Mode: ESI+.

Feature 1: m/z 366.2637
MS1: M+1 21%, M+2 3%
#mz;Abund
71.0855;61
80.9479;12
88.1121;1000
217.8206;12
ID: Best ion formula, uncertain: C21H36NO4+. Estimated probability 0.74. Retention 523 s. Collision energy 30.
Assigned peaks: m/z 71.0855 C5H11+; m/z 88.1121 C5H14N+

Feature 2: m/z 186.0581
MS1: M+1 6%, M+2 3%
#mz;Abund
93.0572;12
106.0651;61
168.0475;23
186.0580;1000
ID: Best ion formula, uncertain: C8H12NO2S+. The call may need more than this one scan. Estimated probability 0.82. Retention 523 s. Collision energy 30.
Assigned peaks: m/z 93.0572 C6H7N+•; m/z 106.0651 C7H8N+ loss of CH4O2S; m/z 168.0475 C8H10NOS+ loss of H2O; m/z 186.0580 C8H12NO2S+ precursor

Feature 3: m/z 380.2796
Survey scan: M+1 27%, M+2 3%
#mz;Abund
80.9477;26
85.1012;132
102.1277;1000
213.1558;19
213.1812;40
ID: Best ion formula, uncertain: C22H38NO4+. Estimated probability 0.74. Retention 525 s. Collision energy 30.
Assigned peaks: m/z 85.1012 C6H13+; m/z 102.1277 C6H16N+

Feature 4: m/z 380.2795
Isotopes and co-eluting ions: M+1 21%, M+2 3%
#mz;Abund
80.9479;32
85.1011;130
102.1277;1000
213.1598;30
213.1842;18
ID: Best ion formula, uncertain: C22H38NO4+. Estimated probability 0.82. Retention 522 s. Collision energy 30.
Assigned peaks: m/z 85.1011 C6H13+; m/z 102.1277 C6H16N+

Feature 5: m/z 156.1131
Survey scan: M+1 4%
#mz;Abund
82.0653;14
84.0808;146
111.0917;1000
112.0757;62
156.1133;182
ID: Likely formula C7H13N3O ([M+H]+, ion C7H14N3O+). Estimated probability 0.71. Retention 521 s. Collision energy 30.
Assigned peaks: m/z 84.0808 C5H10N+ loss of C2H4N2O; m/z 111.0917 C6H11N2+ loss of CH3NO; m/z 112.0757 C6H10NO+ loss of CH4N2; m/z 156.1133 C7H14N3O+ precursor

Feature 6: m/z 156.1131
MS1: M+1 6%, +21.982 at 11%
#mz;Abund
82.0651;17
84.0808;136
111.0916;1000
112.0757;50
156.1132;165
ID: Likely formula C7H13N3O ([M+H]+, ion C7H14N3O+). Estimated probability 0.71. Retention 516 s. Collision energy 30.
Assigned peaks: m/z 84.0808 C5H10N+ loss of C2H4N2O; m/z 111.0916 C6H11N2+ loss of CH3NO; m/z 112.0757 C6H10NO+ loss of CH4N2; m/z 156.1132 C7H14N3O+ precursor

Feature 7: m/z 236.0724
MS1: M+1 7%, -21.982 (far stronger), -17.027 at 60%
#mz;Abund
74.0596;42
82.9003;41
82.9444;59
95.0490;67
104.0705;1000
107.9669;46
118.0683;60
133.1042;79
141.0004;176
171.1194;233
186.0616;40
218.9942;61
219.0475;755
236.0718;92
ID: Low-mass fragments fit 104.0705 C4H10NO2+, 95.0490 C6H7O+. Retention 521 s. Collision energy 30.

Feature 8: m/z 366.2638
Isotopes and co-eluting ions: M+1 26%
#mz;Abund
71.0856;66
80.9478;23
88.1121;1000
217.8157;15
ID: Best ion formula, uncertain: C21H36NO4+. Estimated probability 0.74. Retention 518 s. Collision energy 30.
Assigned peaks: m/z 71.0856 C5H11+; m/z 88.1121 C5H14N+

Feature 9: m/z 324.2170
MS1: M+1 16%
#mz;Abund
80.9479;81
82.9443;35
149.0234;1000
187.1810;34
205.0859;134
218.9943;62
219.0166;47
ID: Likely formula C18H26O4 ([M+NH4]+, ion C18H30NO4+). Estimated probability 0.97. Retention 522 s. Collision energy 30.
Assigned peaks: m/z 149.0234 C8H5O3+ loss of C10H25NO
Chance of each structure for C18H26O4 [M+NH4]+: 1-O-butyl 2-O-hexyl benzene-1,2-dicarboxylate, CCCCCCOC(=O)c1ccccc1C(=O)OCCCC, p=12%; other, p=88%

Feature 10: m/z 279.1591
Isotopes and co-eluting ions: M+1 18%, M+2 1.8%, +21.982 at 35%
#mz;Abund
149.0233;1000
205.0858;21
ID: Tentatively Dibutyl phthalate, CCCCOC(=O)c1ccccc1C(=O)OCCCC or a related isomer (C16H22O4, [M+H]+). Estimated probability 0.61. Retention 516 s. Collision energy 30.
Assigned peaks: m/z 149.0233 C8H5O3+ loss of C8H18O
Chance of each structure for C16H22O4 [M+H]+: Dibutyl phthalate, CCCCOC(=O)c1ccccc1C(=O)OCCCC, p=47%; Diisobutyl phthalate, CC(C)COC(=O)c1ccccc1C(=O)OCC(C)C, p=6%; Octyl hydrogen phthalate, CCCCCCCCOC(=O)c1ccccc1C(=O)O, p=5%; other, p=42%

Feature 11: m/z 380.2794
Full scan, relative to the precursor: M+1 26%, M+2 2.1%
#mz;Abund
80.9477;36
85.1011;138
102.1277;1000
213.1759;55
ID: Best ion formula, uncertain: C22H38NO4+. Estimated probability 0.82. Retention 520 s. Collision energy 30.
Assigned peaks: m/z 85.1011 C6H13+; m/z 102.1277 C6H16N+

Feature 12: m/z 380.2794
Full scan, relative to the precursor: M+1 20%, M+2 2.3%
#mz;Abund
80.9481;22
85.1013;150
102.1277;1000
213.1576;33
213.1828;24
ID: Best ion formula, uncertain: C22H38NO4+. Estimated probability 0.82. Retention 517 s. Collision energy 30.
Assigned peaks: m/z 85.1013 C6H13+; m/z 102.1277 C6H16N+

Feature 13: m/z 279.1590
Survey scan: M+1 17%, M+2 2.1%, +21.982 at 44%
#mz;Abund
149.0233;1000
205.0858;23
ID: Tentatively Dibutyl phthalate, CCCCOC(=O)c1ccccc1C(=O)OCCCC or a related isomer (C16H22O4, [M+H]+). Estimated probability 0.61. Retention 520 s. Collision energy 30.
Assigned peaks: m/z 149.0233 C8H5O3+ loss of C8H18O
Chance of each structure for C16H22O4 [M+H]+: Dibutyl phthalate, CCCCOC(=O)c1ccccc1C(=O)OCCCC, p=47%; Diisobutyl phthalate, CC(C)COC(=O)c1ccccc1C(=O)OCC(C)C, p=6%; Octyl hydrogen phthalate, CCCCCCCCOC(=O)c1ccccc1C(=O)O, p=5%; other, p=42%

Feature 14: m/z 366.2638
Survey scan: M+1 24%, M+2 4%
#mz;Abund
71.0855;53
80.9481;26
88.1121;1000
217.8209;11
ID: Best ion formula, uncertain: C21H36NO4+. Estimated probability 0.74. Retention 520 s. Collision energy 30.
Assigned peaks: m/z 71.0855 C5H11+; m/z 88.1121 C5H14N+

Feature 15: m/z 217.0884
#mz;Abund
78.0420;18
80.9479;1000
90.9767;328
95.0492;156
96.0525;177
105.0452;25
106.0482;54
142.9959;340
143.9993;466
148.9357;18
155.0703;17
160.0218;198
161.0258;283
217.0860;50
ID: Precursor loses C4H8 to 161.0258. Low-mass fragments fit 95.0492 C6H7O+. Retention 518 s. Collision energy 30.

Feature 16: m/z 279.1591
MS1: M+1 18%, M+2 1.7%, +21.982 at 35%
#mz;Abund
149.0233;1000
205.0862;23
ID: Tentatively Dibutyl phthalate, CCCCOC(=O)c1ccccc1C(=O)OCCCC or a related isomer (C16H22O4, [M+H]+). Likely class: Benzene and substituted derivatives. Estimated probability 0.62. Retention 522 s. Collision energy 30.
Assigned peaks: m/z 149.0233 C8H5O3+ loss of C8H18O
Chance of each structure for C16H22O4 [M+H]+: Dibutyl phthalate, CCCCOC(=O)c1ccccc1C(=O)OCCCC, p=48%; Diisobutyl phthalate, CC(C)COC(=O)c1ccccc1C(=O)OCC(C)C, p=7%; Octyl hydrogen phthalate, CCCCCCCCOC(=O)c1ccccc1C(=O)O, p=5%; Butyl isobutyl phthalate, CCCCOC(=O)c1ccccc1C(=O)OCC(C)C, p=3%; other, p=37%

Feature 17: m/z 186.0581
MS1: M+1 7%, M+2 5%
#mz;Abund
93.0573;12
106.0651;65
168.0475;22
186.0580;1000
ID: Best ion formula, uncertain: C8H12NO2S+. The call may need more than this one scan. Estimated probability 0.73. Retention 520 s. Collision energy 30.
Assigned peaks: m/z 93.0573 C6H7N+•; m/z 106.0651 C7H8N+ loss of CH4O2S; m/z 168.0475 C8H10NOS+ loss of H2O; m/z 186.0580 C8H12NO2S+ precursor

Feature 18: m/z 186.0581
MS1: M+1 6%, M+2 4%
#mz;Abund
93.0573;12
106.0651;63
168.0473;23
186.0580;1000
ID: Best ion formula, uncertain: C8H12NO2S+. The call may need more than this one scan. Estimated probability 0.82. Retention 526 s. Collision energy 30.
Assigned peaks: m/z 93.0573 C6H7N+•; m/z 106.0651 C7H8N+ loss of CH4O2S; m/z 168.0473 C8H10NOS+ loss of H2O; m/z 186.0580 C8H12NO2S+ precursor

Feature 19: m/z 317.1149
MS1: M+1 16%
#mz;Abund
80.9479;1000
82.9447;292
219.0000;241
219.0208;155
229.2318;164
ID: Ion formula C16H22KO4+; adduct and structure open. This ion alone may not settle the call. Much of the strong signal is not assigned to this ion. Retention 515 s. Collision energy 30.

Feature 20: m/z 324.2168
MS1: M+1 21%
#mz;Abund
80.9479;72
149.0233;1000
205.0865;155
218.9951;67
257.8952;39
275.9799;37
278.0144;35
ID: Likely formula C18H26O4 ([M+NH4]+, ion C18H30NO4+). Estimated probability 0.97. Retention 525 s. Collision energy 30.
Assigned peaks: m/z 149.0233 C8H5O3+ loss of C10H25NO
Chance of each structure for C18H26O4 [M+NH4]+: 1-O-butyl 2-O-hexyl benzene-1,2-dicarboxylate, CCCCCCOC(=O)c1ccccc1C(=O)OCCCC, p=12%; other, p=88%

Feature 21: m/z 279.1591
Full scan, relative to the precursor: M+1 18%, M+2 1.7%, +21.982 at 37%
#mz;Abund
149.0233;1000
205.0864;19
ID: Tentatively Dibutyl phthalate, CCCCOC(=O)c1ccccc1C(=O)OCCCC or a related isomer (C16H22O4, [M+H]+). Estimated probability 0.61. Retention 525 s. Collision energy 30.
Assigned peaks: m/z 149.0233 C8H5O3+ loss of C8H18O
Chance of each structure for C16H22O4 [M+H]+: Dibutyl phthalate, CCCCOC(=O)c1ccccc1C(=O)OCCCC, p=48%; Diisobutyl phthalate, CC(C)COC(=O)c1ccccc1C(=O)OCC(C)C, p=7%; Octyl hydrogen phthalate, CCCCCCCCOC(=O)c1ccccc1C(=O)O, p=6%; other, p=39%

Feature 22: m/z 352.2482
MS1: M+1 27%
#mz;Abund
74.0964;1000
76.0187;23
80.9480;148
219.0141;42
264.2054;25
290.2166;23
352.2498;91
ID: Best ion formula, uncertain: C20H34NO4+. Estimated probability 0.63. Retention 523 s. Collision energy 30.
Assigned peaks: m/z 74.0964 C4H12N+; m/z 352.2498 C20H34NO4+ precursor

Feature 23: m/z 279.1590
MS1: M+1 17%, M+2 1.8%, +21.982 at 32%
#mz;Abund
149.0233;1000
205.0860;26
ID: Tentatively Dibutyl phthalate, CCCCOC(=O)c1ccccc1C(=O)OCCCC or a related isomer (C16H22O4, [M+H]+). Likely class: Benzene and substituted derivatives. Estimated probability 0.63. Retention 518 s. Collision energy 30.
Assigned peaks: m/z 149.0233 C8H5O3+ loss of C8H18O
Chance of each structure for C16H22O4 [M+H]+: Dibutyl phthalate, CCCCOC(=O)c1ccccc1C(=O)OCCCC, p=48%; Diisobutyl phthalate, CC(C)COC(=O)c1ccccc1C(=O)OCC(C)C, p=6%; Octyl hydrogen phthalate, CCCCCCCCOC(=O)c1ccccc1C(=O)O, p=6%; Butyl isobutyl phthalate, CCCCOC(=O)c1ccccc1C(=O)OCC(C)C, p=3%; other, p=37%

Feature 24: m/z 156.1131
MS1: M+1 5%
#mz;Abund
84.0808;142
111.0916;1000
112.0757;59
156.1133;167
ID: Likely formula C7H13N3O ([M+H]+, ion C7H14N3O+). Estimated probability 0.71. Retention 524 s. Collision energy 30.
Assigned peaks: m/z 84.0808 C5H10N+ loss of C2H4N2O; m/z 111.0916 C6H11N2+ loss of CH3NO; m/z 112.0757 C6H10NO+ loss of CH4N2; m/z 156.1133 C7H14N3O+ precursor

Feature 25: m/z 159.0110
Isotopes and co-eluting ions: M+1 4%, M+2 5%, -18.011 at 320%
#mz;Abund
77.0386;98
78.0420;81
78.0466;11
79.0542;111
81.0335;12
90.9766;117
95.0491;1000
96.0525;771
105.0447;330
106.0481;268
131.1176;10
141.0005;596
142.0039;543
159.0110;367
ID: Benzenesulfonic acid, O=S(=O)(O)c1ccccc1; C6H6O3S, [M+H]+. No standard was run. Retention 524 s. Collision energy 30.

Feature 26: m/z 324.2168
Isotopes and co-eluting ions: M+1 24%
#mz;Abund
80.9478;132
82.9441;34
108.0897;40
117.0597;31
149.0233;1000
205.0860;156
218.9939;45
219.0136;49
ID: Ion formula C18H30NO4+; adduct and structure open. Likely class: Benzene and substituted derivatives. A better scan would help confirm this. Estimated probability 0.94. Retention 519 s. Collision energy 30.
Assigned peaks: m/z 149.0233 C8H5O3+ loss of C10H25NO

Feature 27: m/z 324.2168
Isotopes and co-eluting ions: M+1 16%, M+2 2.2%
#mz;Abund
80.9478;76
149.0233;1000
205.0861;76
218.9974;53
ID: Likely formula C18H26O4 ([M+NH4]+, ion C18H30NO4+). Estimated probability 0.98. Retention 517 s. Collision energy 30.
Assigned peaks: m/z 149.0233 C8H5O3+ loss of C10H25NO
Chance of each structure for C18H26O4 [M+NH4]+: 1-O-butyl 2-O-hexyl benzene-1,2-dicarboxylate, CCCCCCOC(=O)c1ccccc1C(=O)OCCCC, p=12%; other, p=88%

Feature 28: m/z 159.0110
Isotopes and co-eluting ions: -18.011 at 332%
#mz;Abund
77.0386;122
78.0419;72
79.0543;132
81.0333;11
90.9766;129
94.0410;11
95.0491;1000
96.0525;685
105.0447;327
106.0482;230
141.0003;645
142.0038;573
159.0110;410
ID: Benzenesulfonic acid, O=S(=O)(O)c1ccccc1; C6H6O3S, [M+H]+. No standard was run. Retention 521 s. Collision energy 30.

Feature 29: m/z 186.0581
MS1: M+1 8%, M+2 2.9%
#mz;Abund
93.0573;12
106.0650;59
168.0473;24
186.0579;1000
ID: Best ion formula, uncertain: C8H12NO2S+. The call may need more than this one scan. Estimated probability 0.73. Retention 518 s. Collision energy 30.
Assigned peaks: m/z 93.0573 C6H7N+•; m/z 106.0650 C7H8N+ loss of CH4O2S; m/z 168.0473 C8H10NOS+ loss of H2O; m/z 186.0579 C8H12NO2S+ precursor

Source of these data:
Sample origin: Homo sapiens
MS platform: Thermo Q Exactive HF hybrid Orbitrap
Study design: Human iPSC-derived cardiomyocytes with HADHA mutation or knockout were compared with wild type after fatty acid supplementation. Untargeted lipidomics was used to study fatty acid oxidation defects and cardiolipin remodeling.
Material: iPSC-derived cardiomyocytes
Mass range: lowmz
Treatment: fatty acid supplementation
Method: reversed phase C18, positive mode
Time: 6 days
Genotype: HADHA mutant
Dataset: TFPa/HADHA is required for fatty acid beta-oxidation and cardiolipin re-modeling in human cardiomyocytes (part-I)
